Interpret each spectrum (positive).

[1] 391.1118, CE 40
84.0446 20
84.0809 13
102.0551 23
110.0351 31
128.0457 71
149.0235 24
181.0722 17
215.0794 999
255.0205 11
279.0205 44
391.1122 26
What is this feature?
Tentative composition C16H20N2NaO8+. Another ion of the same compound would help confirm this. Estimated probability 0.70.
Peak formulas, by exact mass: m/z 391.1122 C16H20N2NaO8+ (precursor); m/z 215.0794 C10H12N2NaO2+

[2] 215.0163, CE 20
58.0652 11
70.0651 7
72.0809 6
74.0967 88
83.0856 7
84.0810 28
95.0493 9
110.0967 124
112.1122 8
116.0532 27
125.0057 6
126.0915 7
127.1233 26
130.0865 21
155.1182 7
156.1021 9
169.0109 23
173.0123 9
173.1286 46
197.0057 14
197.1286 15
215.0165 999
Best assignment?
Losses from the precursor: H2O to 197.0057, CH2O2 to 169.0109. No confident formula. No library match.

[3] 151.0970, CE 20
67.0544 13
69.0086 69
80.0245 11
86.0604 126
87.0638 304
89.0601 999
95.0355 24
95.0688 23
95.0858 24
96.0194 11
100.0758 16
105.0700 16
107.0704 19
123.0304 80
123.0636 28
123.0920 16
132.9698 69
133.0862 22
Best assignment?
Tentative composition C6H15O4+. Estimated probability 0.53.
Chance of each structure for C6H14O4 [M+H]+: Triethylene glycol, OCCOCCOCCO 0.39; other 0.61
Peak formulas, by exact mass: m/z 89.0601 C4H9O2+

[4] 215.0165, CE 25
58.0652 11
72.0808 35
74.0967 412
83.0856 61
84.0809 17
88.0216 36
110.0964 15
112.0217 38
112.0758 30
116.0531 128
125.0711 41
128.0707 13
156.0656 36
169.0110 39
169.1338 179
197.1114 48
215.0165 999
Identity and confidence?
No confident formula. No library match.

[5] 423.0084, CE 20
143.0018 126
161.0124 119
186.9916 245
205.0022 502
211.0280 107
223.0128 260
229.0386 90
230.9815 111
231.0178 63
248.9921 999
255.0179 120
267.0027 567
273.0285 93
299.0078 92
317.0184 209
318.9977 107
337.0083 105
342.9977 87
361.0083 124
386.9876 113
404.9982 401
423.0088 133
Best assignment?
Losses from the precursor: H2O to 404.9982, 2 H2O to 386.9876, C3H2O3 to 337.0083. No confident formula. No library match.

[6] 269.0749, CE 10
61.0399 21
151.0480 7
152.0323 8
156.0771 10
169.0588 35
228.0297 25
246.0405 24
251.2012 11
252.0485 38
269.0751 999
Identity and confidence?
Losses from the precursor: NH3 to 252.0485. No confident formula. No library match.

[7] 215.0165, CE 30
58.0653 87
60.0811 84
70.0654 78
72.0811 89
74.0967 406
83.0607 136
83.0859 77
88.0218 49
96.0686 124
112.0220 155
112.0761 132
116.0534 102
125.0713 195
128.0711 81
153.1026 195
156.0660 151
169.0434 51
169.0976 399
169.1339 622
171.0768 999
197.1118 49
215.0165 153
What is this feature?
Tentative composition C6H8NaO7+. This spectrum alone may not be enough to confirm it.

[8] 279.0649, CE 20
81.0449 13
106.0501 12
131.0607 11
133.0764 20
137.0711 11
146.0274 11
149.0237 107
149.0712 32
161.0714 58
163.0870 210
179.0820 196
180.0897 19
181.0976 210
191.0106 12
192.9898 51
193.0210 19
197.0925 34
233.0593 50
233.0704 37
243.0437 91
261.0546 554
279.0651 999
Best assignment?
Losses from the precursor: H2O to 261.0546, 2 H2O to 243.0437. Tentative formulas, best first: C9H15N2O6S+ 0.87. The first would be C9H14N2O6S as [M+H]+. If C9H15N2O6S+: fragment formulas: 261.0546 C9H13N2O5S+, 243.0437 C9H11N2O4S+, 233.0593 C8H13N2O4S+, 197.0925 C9H13N2O3+, 181.0976 C9H13N2O2+, 179.0820 C9H11N2O2+, 149.0712 C8H9N2O+, 149.0237 C8H5O3+. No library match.

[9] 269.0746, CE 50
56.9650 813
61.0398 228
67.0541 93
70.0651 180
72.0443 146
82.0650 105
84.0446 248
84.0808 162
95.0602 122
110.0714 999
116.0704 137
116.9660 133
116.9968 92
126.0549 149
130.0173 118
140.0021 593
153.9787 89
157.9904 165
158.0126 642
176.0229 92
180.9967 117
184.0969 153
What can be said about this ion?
Low-mass fragments fit 126.0549 C6H8NO2+, 116.0704 C5H10NO2+, 110.0714 C5H8N3+, 95.0602 C5H7N2+, 84.0808 C5H10N+, 84.0446 C4H6NO+, 82.0650 C5H8N+, 72.0443 C3H6NO+, 70.0651 C4H8N+, 67.0541 C5H7+. No confident formula. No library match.

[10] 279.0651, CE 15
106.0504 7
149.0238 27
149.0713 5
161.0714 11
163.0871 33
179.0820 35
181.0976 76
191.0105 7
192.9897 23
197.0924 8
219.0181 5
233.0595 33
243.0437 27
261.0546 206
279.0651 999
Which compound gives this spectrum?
Losses from the precursor: H2O to 261.0546, 2 H2O to 243.0437, CH2O2 to 233.0595. Tentative formulas, best first: C9H15N2O6S+ 0.83. The first would be C9H14N2O6S as [M+H]+. If C9H15N2O6S+: main product ions: 261.0546 C9H13N2O5S+, 243.0437 C9H11N2O4S+, 233.0595 C8H13N2O4S+, 197.0924 C9H13N2O3+, 181.0976 C9H13N2O2+, 179.0820 C9H11N2O2+, 149.0238 C8H5O3+. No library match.

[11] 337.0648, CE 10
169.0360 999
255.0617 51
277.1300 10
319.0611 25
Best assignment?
Ion formula C10H9N8O6+; adduct and structure open. A better scan would help confirm this. Estimated probability 0.94.
Peak formulas, by exact mass: m/z 169.0360 C5H5N4O3+

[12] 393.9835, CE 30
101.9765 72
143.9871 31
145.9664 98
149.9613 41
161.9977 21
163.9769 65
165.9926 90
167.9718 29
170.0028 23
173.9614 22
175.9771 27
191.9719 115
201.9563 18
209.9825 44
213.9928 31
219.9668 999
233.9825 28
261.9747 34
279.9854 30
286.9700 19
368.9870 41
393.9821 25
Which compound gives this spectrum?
Likely inorganic or metal-containing ion. Estimated probability 0.80.

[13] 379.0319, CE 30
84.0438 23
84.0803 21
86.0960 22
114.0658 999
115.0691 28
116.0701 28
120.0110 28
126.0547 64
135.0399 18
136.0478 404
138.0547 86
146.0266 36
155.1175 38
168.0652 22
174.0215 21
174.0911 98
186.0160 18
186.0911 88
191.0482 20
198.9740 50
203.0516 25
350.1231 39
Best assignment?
Low-mass fragments fit 174.0911 C11H12NO+, 138.0547 C7H8NO2+, 126.0547 C6H8NO2+. No confident formula. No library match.

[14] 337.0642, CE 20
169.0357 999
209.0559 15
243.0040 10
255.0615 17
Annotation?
Ion formula C10H9N8O6+; adduct and structure open. A better scan would help confirm this. Estimated probability 0.94.
Peak formulas, by exact mass: m/z 169.0357 C5H5N4O3+

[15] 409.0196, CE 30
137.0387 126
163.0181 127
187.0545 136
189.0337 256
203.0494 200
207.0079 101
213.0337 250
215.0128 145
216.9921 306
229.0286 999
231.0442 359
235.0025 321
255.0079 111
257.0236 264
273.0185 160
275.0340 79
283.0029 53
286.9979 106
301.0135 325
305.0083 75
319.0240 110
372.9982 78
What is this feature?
Likely metal adduct ion. Estimated probability 0.76.

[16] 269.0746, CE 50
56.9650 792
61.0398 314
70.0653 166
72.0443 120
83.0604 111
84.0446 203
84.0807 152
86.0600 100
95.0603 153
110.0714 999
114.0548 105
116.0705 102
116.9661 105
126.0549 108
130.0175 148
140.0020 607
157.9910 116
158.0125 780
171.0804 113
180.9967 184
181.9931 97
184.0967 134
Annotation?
Low-mass fragments fit 126.0549 C6H8NO2+, 116.0705 C5H10NO2+, 114.0548 C5H8NO2+, 110.0714 C5H8N3+, 95.0603 C5H7N2+, 86.0600 C4H8NO+, 84.0807 C5H10N+, 84.0446 C4H6NO+, 83.0604 C4H7N2+, 72.0443 C3H6NO+, 70.0653 C4H8N+. No confident formula. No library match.

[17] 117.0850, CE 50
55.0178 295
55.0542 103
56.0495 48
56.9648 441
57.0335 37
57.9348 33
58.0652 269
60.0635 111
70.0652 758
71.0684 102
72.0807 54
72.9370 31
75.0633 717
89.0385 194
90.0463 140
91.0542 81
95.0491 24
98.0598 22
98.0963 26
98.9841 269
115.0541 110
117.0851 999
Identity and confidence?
No confident formula. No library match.

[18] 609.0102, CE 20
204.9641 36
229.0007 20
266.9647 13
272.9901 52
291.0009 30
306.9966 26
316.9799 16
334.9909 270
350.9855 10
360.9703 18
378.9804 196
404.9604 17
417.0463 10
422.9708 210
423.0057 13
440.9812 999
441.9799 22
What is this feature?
Likely inorganic or metal-containing ion. Estimated probability 0.80.

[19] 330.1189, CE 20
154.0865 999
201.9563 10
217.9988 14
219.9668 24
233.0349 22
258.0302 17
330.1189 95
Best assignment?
Tentative composition C14H20NO8+. Estimated probability 0.67.
Chance of each structure for C14H19NO8 [M+H]+: Dopamine glucuronide, NCCc1ccc(OC2OC(C(=O)O)C(O)C(O)C2O)c(O)c1 0.10; other 0.90
Peak formulas, by exact mass: m/z 330.1189 C14H20NO8+ (precursor); m/z 154.0865 C8H12NO2+

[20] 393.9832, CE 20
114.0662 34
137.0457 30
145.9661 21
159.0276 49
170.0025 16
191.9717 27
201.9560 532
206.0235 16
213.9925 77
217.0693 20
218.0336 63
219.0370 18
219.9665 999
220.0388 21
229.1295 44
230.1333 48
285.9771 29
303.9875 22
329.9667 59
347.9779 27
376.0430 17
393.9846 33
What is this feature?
Likely inorganic or metal-containing ion. A better scan would help confirm this. Estimated probability 0.78.

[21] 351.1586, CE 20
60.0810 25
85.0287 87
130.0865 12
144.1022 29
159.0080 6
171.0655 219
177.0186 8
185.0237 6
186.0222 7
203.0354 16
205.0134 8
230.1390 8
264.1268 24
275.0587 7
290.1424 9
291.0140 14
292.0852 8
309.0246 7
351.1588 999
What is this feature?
Tentative composition C14H27N2O6S+. Estimated probability 0.63.
Chance of each structure for C14H26N2O6S [M+H]+: CC(CC(=O)OC(CC(=O)[O-])C[N+](C)(C)C)SCC(N)C(=O)O (in silico) 0.12; other 0.88
Peak formulas, by exact mass: m/z 351.1588 C14H27N2O6S+ (precursor); m/z 290.1424 C13H24NO4S+; m/z 264.1268 C11H22NO4S+; m/z 171.0655 C8H11O4+; m/z 144.1022 C7H14NO2+; m/z 130.0865 C6H12NO2+; m/z 85.0287 C4H5O2+; m/z 60.0810 C3H10N+

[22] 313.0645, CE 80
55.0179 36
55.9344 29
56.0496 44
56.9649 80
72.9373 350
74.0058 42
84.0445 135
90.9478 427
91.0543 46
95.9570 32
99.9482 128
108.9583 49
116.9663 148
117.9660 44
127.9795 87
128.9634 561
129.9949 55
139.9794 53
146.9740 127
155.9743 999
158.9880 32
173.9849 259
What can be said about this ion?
Likely inorganic or metal-containing ion. Estimated probability 0.65.

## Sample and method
Organism listed for the study: Homo sapiens
Data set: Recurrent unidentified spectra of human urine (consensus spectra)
